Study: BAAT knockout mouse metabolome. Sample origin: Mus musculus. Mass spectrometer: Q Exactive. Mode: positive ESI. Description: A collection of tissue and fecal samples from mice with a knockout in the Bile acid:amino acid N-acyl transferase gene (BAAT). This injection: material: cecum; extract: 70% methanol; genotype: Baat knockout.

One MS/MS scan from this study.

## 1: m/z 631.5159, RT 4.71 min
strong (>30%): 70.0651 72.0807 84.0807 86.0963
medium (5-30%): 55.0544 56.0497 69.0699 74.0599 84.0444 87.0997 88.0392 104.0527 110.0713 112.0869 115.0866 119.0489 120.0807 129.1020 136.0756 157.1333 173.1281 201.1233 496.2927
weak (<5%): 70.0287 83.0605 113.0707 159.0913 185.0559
Fragments with one fitting formula: 129.1020 C6H13N2O+, 86.0963 C5H12N+, 84.0807 C5H10N+, 72.0807 C4H10N+, 70.0651 C4H8N+. Commonly read as 86.0963 (leucine or isoleucine immonium), 84.0807 (lysine or pipecolate immonium), 70.0651 (proline immonium), though other structures fit. Tentative formulas, best first: C37H67N4O4+ 0.10.
